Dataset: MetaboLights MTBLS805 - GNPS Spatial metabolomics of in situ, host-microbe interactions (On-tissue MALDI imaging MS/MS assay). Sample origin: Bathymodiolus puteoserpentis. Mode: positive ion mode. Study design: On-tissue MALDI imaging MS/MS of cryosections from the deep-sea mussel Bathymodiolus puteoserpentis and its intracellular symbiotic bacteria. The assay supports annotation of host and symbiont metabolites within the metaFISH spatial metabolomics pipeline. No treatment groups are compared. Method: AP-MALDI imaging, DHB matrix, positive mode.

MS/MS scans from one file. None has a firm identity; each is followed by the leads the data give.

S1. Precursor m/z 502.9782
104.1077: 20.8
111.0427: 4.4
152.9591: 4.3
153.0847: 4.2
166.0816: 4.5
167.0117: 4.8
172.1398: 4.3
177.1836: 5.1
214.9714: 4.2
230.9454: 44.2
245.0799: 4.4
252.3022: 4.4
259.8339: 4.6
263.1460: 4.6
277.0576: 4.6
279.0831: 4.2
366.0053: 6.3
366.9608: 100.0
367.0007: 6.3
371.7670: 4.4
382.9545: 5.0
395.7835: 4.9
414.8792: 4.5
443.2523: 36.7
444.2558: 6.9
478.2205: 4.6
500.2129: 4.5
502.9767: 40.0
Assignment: Likely inorganic or metal-containing ion. Confidence 0.80.

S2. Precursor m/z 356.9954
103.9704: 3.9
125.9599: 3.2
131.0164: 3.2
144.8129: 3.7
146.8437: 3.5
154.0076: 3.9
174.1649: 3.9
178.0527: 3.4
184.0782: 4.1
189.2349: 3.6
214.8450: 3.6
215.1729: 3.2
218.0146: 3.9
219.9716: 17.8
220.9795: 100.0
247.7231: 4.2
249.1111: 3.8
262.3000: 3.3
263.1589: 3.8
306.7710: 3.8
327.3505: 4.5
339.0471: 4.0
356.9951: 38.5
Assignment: Likely inorganic or metal-containing ion. Confidence 0.80.

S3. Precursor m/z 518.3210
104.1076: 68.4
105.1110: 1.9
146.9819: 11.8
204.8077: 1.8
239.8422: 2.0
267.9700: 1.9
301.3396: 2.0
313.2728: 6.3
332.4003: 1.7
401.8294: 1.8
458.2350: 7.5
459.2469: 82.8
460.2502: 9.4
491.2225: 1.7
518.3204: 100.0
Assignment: Tentatively the lipid LPC 16:0 (C24H50NO7P, [M+Na]+). This spectrum alone may not be enough to confirm it. Confidence 0.52.
Peak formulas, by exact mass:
  104.1076 C5H14NO+
  146.9819 C2H5NaO4P+
  313.2728 C19H37O3+
  459.2469 C21H41NaO7P+ (C3H9N lost)
  518.3204 C24H50NNaO7P+ (precursor)

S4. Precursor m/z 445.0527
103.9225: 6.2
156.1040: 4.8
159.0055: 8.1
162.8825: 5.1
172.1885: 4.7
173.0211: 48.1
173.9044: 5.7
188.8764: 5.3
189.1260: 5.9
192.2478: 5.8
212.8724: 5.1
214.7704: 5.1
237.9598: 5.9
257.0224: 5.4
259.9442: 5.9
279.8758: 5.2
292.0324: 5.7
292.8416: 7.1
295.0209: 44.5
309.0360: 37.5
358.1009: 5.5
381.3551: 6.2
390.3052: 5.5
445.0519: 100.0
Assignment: Tentative formulas, best first: C11H19N4O11P2+ 0.08.

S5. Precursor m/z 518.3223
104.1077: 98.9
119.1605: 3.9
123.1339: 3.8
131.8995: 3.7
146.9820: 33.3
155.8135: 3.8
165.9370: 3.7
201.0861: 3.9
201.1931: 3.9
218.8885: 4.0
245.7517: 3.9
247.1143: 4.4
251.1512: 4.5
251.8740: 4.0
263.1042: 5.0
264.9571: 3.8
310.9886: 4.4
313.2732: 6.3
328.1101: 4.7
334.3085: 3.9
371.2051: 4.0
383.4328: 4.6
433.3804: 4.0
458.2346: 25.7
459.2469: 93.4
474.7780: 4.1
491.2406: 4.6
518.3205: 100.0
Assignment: Tentatively the lipid LPC 16:0 (C24H50NO7P, [M+Na]+). Confidence 0.69.
Peak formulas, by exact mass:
  104.1077 C5H14NO+
  146.9820 C2H5NaO4P+
  313.2732 C19H37O3+
  459.2469 C21H41NaO7P+ (C3H9N lost)
  518.3205 C24H50NNaO7P+ (precursor)

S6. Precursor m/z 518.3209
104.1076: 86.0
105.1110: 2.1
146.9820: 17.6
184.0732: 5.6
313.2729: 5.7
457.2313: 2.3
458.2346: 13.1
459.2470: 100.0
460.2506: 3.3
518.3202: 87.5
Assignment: Probably LPC 16:0, C24H50NO7P, as [M+Na]+. Confidence 0.71.
Peak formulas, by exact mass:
  104.1076 C5H14NO+
  146.9820 C2H5NaO4P+
  313.2729 C19H37O3+
  459.2470 C21H41NaO7P+ (C3H9N lost)
  518.3202 C24H50NNaO7P+ (precursor)

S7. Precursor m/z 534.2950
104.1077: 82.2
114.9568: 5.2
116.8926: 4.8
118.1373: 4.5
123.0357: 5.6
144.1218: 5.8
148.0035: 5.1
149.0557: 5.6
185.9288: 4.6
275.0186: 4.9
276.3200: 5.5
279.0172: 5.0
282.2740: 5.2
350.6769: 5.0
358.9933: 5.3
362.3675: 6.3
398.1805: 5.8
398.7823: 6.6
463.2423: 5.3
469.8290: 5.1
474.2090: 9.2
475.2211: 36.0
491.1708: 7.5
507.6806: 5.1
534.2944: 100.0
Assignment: Tentatively the lipid LPC 16:0 (C24H50NO7P, [M+K]+). Confidence 0.67.
Peak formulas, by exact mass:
  104.1077 C5H14NO+
  475.2211 C21H41KO7P+ (C3H9N lost)
  534.2944 C24H50KNO7P+ (precursor)

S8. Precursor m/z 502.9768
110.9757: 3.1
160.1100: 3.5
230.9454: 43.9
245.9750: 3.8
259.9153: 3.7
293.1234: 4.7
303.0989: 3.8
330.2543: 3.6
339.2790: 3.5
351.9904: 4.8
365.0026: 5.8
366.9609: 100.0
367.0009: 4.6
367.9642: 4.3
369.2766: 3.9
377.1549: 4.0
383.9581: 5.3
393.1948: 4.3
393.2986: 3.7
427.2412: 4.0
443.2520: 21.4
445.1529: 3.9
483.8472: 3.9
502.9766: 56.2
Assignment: Likely inorganic or metal-containing ion. Confidence 0.80.

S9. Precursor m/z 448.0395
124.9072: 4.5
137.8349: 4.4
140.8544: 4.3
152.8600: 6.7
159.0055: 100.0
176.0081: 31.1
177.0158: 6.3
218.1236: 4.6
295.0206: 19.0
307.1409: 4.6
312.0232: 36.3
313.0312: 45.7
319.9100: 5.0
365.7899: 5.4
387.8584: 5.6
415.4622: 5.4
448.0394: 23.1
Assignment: Tentative formulas, best first: C17H16NNaO10P+ 0.19.

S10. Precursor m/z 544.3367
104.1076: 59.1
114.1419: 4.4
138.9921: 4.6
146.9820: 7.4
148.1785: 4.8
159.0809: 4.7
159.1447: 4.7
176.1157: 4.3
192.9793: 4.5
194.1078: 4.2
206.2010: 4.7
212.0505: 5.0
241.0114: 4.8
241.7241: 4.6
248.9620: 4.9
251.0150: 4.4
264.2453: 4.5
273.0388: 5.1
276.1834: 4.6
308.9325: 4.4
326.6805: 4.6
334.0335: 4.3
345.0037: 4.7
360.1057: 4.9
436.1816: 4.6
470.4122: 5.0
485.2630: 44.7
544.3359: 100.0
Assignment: Probably LPC 18:1, C26H52NO7P, as [M+Na]+. Confidence 0.74.
Peak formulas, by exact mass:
  104.1076 C5H14NO+
  146.9820 C2H5NaO4P+
  159.0809 C11H11O+
  485.2630 C23H43NaO7P+ (C3H9N lost)
  544.3359 C26H52NNaO7P+ (precursor)

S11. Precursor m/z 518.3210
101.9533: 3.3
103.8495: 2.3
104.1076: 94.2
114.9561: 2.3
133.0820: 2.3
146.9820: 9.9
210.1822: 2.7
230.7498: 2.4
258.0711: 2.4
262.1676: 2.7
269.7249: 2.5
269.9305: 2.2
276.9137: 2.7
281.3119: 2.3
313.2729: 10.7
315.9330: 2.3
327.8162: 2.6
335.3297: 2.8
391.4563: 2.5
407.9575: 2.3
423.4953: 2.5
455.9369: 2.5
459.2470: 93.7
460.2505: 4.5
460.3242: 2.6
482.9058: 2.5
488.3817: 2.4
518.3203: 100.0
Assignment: Probably LPC 16:0, C24H50NO7P, as [M+Na]+. Confidence 0.71.
Peak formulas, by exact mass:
  104.1076 C5H14NO+
  146.9820 C2H5NaO4P+
  313.2729 C19H37O3+
  459.2470 C21H41NaO7P+ (C3H9N lost)
  518.3203 C24H50NNaO7P+ (precursor)

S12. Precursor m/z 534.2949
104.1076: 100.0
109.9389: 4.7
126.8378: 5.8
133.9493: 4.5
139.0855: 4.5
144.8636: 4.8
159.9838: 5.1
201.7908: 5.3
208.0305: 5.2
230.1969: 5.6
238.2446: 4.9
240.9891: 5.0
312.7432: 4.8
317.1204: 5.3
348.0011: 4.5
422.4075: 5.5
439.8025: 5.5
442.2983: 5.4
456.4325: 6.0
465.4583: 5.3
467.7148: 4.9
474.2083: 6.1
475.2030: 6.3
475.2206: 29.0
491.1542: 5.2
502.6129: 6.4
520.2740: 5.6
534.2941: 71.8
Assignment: Tentatively the lipid LPC 16:0 (C24H50NO7P, [M+K]+). Confidence 0.52.
Peak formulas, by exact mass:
  104.1076 C5H14NO+
  534.2941 C24H50KNO7P+ (precursor)

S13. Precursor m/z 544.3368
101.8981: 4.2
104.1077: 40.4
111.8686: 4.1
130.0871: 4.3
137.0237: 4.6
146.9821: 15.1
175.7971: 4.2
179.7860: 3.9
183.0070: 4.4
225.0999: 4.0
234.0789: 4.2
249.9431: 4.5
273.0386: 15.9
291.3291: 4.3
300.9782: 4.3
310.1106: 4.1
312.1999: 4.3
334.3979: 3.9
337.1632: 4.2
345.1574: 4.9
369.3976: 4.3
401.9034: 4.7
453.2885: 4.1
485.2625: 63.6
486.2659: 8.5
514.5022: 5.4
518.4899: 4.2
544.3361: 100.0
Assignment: Probably LPC 18:1, C26H52NO7P, as [M+Na]+. Confidence 0.74.
Peak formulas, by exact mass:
  104.1077 C5H14NO+
  130.0871 C6H12NO2+
  137.0237 C7H5O3+
  146.9821 C2H5NaO4P+
  485.2625 C23H43NaO7P+ (C3H9N lost)
  544.3361 C26H52NNaO7P+ (precursor)

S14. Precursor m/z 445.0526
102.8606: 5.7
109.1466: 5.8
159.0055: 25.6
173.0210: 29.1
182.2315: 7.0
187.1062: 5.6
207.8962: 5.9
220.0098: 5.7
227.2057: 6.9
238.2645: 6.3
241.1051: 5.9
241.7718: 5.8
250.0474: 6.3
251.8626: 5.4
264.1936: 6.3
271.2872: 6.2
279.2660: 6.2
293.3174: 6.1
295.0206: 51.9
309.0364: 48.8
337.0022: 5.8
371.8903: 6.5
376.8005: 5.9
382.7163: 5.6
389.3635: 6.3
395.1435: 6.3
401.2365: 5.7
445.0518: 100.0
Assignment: Tentative formulas, best first: C17H18O12P+ 0.14.

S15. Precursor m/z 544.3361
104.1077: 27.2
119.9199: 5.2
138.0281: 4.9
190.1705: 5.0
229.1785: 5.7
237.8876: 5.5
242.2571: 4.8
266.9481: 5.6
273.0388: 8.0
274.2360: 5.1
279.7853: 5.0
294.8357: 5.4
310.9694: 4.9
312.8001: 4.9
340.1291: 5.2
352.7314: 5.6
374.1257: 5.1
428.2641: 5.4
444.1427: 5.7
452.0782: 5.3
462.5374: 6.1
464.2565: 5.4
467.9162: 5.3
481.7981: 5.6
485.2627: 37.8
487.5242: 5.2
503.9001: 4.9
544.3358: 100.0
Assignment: Tentatively the lipid LPC 18:1 (C26H52NO7P, [M+Na]+).
